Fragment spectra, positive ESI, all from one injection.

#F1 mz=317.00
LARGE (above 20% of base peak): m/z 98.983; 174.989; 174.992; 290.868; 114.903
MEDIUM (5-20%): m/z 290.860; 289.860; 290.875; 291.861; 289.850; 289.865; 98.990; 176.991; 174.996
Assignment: Likely inorganic or metal-containing ion. (p = 0.65). Retention time: 1422 s.

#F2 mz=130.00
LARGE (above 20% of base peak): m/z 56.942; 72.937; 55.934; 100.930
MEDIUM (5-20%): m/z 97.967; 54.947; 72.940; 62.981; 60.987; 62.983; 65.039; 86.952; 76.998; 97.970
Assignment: Likely inorganic or metal-containing ion. (p = 0.80). Retention time: 1422 s.

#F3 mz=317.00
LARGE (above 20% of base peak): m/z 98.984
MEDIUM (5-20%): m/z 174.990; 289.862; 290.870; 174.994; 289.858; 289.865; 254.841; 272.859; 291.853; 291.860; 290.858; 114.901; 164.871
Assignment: Likely inorganic or metal-containing ion. (p = 0.65). Retention time: 1422 s.

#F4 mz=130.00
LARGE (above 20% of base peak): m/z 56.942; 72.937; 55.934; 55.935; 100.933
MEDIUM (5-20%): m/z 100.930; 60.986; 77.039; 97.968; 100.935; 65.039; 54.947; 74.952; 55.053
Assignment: Likely inorganic or metal-containing ion. (p = 0.80). Retention time: 1423 s.

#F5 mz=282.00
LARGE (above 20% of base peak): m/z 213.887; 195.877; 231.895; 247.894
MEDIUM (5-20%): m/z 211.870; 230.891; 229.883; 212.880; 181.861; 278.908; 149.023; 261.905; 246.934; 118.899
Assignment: Likely inorganic or metal-containing ion. A better scan would help confirm this. (p = 0.78). Retention time: 1423 s.

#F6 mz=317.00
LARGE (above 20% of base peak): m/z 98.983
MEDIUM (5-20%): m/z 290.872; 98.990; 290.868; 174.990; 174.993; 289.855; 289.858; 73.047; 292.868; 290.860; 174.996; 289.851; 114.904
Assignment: Likely inorganic or metal-containing ion. (p = 0.65). Retention time: 1423 s.

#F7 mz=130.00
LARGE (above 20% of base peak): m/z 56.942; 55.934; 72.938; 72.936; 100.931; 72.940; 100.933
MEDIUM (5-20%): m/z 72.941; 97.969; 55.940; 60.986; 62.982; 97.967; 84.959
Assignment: Likely inorganic or metal-containing ion. (p = 0.80). Retention time: 1423 s.

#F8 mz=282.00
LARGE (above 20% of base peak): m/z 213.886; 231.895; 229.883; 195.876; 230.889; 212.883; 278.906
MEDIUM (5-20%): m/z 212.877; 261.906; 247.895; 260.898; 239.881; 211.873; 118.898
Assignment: Likely inorganic or metal-containing ion. (p = 0.80). Retention time: 1423 s.

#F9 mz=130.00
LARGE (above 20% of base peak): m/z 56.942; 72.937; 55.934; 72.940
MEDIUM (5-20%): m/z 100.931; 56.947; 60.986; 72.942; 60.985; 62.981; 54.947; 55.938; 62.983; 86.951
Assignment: Likely inorganic or metal-containing ion. (p = 0.80). Retention time: 1424 s.

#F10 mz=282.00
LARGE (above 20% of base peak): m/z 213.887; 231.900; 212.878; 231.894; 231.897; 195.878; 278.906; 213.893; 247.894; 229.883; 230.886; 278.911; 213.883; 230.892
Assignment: Likely inorganic or metal-containing ion. (p = 0.80). Retention time: 1424 s.

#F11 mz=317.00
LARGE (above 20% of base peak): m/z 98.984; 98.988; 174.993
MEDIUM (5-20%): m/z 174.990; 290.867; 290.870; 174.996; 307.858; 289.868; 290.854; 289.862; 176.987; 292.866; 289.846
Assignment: Likely inorganic or metal-containing ion. (p = 0.65). Retention time: 1424 s.

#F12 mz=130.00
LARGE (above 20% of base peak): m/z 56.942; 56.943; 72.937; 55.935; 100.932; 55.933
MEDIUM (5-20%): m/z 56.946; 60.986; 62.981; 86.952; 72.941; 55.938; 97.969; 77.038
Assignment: Likely inorganic or metal-containing ion. A better scan would help confirm this. (p = 0.78). Retention time: 1425 s.

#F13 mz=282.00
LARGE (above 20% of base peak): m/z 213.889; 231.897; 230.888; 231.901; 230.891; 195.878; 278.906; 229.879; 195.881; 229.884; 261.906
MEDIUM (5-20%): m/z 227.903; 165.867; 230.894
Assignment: Likely inorganic or metal-containing ion. (p = 0.80). Retention time: 1425 s.

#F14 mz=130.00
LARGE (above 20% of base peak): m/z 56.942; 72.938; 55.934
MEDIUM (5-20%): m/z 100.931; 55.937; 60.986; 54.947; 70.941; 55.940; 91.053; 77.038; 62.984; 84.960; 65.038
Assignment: Likely inorganic or metal-containing ion. (p = 0.80). Retention time: 1425 s.

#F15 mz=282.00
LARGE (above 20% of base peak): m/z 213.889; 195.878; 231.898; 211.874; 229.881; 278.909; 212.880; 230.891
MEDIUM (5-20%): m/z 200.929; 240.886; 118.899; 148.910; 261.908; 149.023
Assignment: Likely inorganic or metal-containing ion. (p = 0.80). Retention time: 1425 s.

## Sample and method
Run type: blank
Method: in-house method, reversed-phase LC-HRMS
MassIVE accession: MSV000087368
